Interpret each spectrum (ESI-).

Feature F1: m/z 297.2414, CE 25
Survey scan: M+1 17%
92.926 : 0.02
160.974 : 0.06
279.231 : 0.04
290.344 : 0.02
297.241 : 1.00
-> Ion formula probably C18H33O3-. Observed at 8.8 min.

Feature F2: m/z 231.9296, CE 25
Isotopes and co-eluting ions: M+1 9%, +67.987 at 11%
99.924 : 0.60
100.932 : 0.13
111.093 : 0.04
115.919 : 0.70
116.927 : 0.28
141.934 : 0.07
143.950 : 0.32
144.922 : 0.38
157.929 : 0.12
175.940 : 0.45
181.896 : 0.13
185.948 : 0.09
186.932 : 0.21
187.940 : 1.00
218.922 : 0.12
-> Likely inorganic or metal-containing ion. Confidence 0.80. Observed at 8.7 min.

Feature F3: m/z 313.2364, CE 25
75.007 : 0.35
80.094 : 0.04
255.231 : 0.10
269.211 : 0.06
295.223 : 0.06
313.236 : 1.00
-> Ion formula probably C18H33O4-. Observed at 8.7 min.

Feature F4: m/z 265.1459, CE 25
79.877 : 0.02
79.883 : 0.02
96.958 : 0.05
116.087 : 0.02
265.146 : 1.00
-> Composition C12H25O4S-; not identified further. A better scan would help confirm this. Observed at 8.7 min.

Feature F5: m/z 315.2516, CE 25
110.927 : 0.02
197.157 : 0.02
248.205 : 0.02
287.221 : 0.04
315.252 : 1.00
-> Composition C18H35O4-; not identified further. A better scan would help confirm this. Observed at 8.8 min.

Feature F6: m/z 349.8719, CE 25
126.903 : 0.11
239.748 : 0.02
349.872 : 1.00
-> Likely inorganic or metal-containing ion. A better scan would help confirm this. Confidence 0.78. Observed at 8.7 min.

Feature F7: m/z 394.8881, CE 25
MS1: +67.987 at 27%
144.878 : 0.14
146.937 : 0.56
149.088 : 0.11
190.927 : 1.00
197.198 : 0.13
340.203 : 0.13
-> Likely inorganic or metal-containing ion. Confidence 0.80. Observed at 8.7 min.

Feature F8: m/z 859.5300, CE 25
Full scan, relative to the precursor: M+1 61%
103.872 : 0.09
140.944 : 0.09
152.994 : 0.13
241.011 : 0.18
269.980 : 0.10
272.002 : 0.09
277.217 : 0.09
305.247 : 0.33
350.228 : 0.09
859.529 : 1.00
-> Ion formula probably C45H80O13P-. Observed at 8.7 min.

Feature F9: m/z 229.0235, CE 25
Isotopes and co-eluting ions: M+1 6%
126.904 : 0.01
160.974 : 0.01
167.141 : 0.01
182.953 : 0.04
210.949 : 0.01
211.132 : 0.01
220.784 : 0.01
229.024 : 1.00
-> Likely inorganic or metal-containing ion. Confidence 0.80. Observed at 8.7 min.

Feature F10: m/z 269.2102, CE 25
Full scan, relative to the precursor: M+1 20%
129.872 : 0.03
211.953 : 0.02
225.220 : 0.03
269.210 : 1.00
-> Ion formula probably C16H29O3-. A better scan would help confirm this. Observed at 8.7 min.

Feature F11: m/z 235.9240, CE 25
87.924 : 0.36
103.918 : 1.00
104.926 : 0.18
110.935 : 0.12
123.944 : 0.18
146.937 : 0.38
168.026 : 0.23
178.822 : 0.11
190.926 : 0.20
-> Likely inorganic or metal-containing ion. Confidence 0.80. Observed at 8.7 min.

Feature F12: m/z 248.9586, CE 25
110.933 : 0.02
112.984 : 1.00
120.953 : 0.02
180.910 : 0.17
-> Likely inorganic or metal-containing ion. Confidence 0.65. The spectrum may be mixed. Observed at 8.7 min.

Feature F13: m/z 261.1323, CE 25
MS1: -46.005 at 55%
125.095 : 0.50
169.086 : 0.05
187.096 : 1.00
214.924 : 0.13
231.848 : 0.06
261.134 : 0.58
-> Ion formula probably C12H21O6-. Confidence 0.51. Observed at 8.7 min.
Annotated peaks: m/z 125.095 C8H13O- loss of C4H8O5; m/z 169.086 C9H13O3- loss of C3H8O3; m/z 187.096 C9H15O4- loss of C3H6O2; m/z 261.134 C12H21O6- precursor

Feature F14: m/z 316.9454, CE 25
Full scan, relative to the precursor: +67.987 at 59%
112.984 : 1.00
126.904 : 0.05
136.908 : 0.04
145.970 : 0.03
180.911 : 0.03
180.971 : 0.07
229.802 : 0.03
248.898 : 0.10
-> Likely inorganic or metal-containing ion. Confidence 0.80. Observed at 8.8 min.

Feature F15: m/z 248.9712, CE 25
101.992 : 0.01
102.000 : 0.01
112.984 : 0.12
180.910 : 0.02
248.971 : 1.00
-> Likely inorganic or metal-containing ion. Confidence 0.65. Observed at 8.7 min.

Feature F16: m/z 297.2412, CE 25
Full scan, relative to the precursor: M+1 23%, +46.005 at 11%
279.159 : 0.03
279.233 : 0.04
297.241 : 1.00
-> Composition C18H33O3-; not identified further. A better scan would help confirm this. Observed at 8.7 min.

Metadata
Source: Mus musculus
MS platform: Thermo Q Exactive Plus Orbitrap
Study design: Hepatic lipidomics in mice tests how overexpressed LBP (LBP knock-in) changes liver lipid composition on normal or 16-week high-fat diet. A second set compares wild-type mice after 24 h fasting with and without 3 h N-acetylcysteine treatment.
Treatment: high-fat diet
Time: 16 weeks
Method: negative mode, reversed phase C18
Genotype: LBP overexpression knock-in (LBP KI/KI)
Material: liver
Title: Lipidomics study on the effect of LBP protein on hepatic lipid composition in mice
